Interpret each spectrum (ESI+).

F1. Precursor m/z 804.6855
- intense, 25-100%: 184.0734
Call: Likely formula C46H94NO7P ([M+H]+, ion C46H95NO7P+).
Assigned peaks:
  184.0734 = C5H15NO4P+

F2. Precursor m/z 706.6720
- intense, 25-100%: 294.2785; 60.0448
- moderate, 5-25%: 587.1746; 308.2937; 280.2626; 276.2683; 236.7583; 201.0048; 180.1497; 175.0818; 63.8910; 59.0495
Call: Ion formula probably C45H88NO4+.
Assigned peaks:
  308.2937 = C20H38NO+
  294.2785 = C19H36NO+
  280.2626 = C18H34NO+
  276.2683 = C19H34N+
  60.0448 = C2H6NO+
  59.0495 = C3H7O+

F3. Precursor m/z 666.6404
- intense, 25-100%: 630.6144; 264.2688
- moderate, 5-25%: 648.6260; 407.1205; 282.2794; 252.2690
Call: A weak lead: Cer 42:1;O3, C42H83NO4, [M+H]+.
Assigned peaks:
  282.2794 = C18H36NO+
  264.2688 = C18H34N+
  252.2690 = C17H34N+

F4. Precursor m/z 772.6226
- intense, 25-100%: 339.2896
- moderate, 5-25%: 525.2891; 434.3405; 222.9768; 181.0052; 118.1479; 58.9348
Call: Likely formula C44H86NO7P ([M+H]+, ion C44H87NO7P+). Class: Glycerophospholipids.
Assigned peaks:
  434.3405 = C23H49NO4P+
  339.2896 = C21H39O3+
  181.0052 = C8H6O3P+

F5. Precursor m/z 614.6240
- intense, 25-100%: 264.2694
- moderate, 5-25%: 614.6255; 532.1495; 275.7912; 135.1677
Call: Ion formula probably C42H80NO+.
Assigned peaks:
  614.6255 = C42H80NO+ (precursor)
  264.2694 = C18H34N+

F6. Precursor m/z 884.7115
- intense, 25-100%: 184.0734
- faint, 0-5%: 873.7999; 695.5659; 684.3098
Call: Ion formula probably C51H99NO8P+. Class: Glycerophospholipids.
Assigned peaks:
  184.0734 = C5H15NO4P+

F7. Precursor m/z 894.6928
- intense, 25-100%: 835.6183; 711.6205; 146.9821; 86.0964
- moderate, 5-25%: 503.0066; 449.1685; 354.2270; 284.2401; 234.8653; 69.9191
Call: Probably PC 42:1, C50H98NO8P, as [M+Na]+.
Assigned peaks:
  835.6183 = C47H89NaO8P+ (C3H9N lost)
  354.2270 = C19H32NO5+
  146.9821 = C2H5NaO4P+
  86.0964 = C5H12N+

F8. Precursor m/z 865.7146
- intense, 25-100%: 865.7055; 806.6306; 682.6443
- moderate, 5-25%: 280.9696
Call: Ion formula probably C49H99N2NaO6P+.

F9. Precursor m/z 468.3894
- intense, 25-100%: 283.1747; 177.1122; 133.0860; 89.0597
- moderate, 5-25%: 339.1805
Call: Likely formula C24H50O7 ([M+NH4]+, ion C24H54NO7+).
Structure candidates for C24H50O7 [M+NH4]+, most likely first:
  Hexaethylene glycol monododecyl ether, CCCCCCCCCCCCOCCOCCOCCOCCOCCOCCO (0.14)
  CCCCCCCCCCC(C)OCCOCCOCCOCCOCCOCCO (in silico) (0.10)
  CC(C)CC(C)CC(CC(C)C)OCCOCCOCCOCCOCCOCCO (0.05)
  none of these (0.71)
Assigned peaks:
  283.1747 = C12H27O7+ (C12H27N lost)

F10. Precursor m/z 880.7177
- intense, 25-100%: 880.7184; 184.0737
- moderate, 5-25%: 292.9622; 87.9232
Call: Probably PC O-44:4, C52H98NO7P, as [M+H]+.
Assigned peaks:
  880.7184 = C52H99NO7P+ (precursor)
  184.0737 = C5H15NO4P+

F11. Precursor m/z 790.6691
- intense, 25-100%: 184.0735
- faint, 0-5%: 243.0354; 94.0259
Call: Probably PC O-37:0, C45H92NO7P, as [M+H]+.
Assigned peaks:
  184.0735 = C5H15NO4P+

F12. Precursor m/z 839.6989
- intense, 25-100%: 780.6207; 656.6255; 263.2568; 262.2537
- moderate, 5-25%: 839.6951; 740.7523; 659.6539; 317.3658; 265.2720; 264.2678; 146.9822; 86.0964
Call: Ion formula probably C47H97N2NaO6P+.

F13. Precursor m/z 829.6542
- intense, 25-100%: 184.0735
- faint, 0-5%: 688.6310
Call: A weak lead: PE 42:2, C47H90NO8P, [M+H]+. What was isolated is the M+1 isotope of that ion.

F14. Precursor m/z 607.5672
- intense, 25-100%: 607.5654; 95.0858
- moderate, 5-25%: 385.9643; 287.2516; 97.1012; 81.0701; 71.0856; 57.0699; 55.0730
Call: Ion formula probably C39H75O4+.
Assigned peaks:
  607.5654 = C39H75O4+ (precursor)
  97.1012 = C7H13+
  95.0858 = C7H11+
  81.0701 = C6H9+
  71.0856 = C5H11+
  57.0699 = C4H9+

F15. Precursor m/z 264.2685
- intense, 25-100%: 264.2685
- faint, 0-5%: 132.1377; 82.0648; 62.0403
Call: Ion formula probably C18H34N+. May be an in-source fragment.

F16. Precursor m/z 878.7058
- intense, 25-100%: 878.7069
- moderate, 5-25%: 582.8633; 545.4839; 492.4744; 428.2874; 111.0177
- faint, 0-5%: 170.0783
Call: A weak lead: HexCer 44:1;O3, C50H97NO9, [M+Na]+. Another ion of the same compound would help confirm this.
Assigned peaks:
  878.7069 = C50H97NNaO9+ (precursor)
  492.4744 = C30H63NNaO2+
  428.2874 = C19H42NO9+
  170.0783 = C6H13NNaO3+

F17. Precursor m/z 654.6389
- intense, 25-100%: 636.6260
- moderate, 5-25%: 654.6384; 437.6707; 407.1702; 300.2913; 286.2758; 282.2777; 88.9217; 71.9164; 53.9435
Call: Composition C41H84NO4+; not identified further. A better scan would help confirm this.

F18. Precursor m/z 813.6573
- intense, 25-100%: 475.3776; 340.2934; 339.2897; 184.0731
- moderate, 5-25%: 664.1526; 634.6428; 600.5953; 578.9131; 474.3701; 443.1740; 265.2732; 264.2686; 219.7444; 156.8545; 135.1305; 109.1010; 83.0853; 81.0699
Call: Fragments with one fitting formula: 109.1010 C8H13+, 83.0853 C6H11+, 81.0699 C6H9+.

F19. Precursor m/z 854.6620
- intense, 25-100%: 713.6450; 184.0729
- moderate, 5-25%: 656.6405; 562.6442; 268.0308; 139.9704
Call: Ion formula probably C49H93NO8P+.
Assigned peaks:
  713.6450 = C47H85O4+ (C2H8NO4P lost)
  184.0729 = C5H15NO4P+

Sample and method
Species: Homo sapiens
Mass spectrometer: Thermo Q Exactive Orbitrap
Study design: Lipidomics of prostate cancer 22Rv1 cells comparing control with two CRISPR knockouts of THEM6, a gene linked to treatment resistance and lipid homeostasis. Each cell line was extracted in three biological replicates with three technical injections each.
Sample: extract: butanol-methanol 1:1; material: prostate cancer cells; genotype: THEM6 knockout 1 (CRISPR); strain: 22Rv1; condition: 22rv1_T6_KO1
Study: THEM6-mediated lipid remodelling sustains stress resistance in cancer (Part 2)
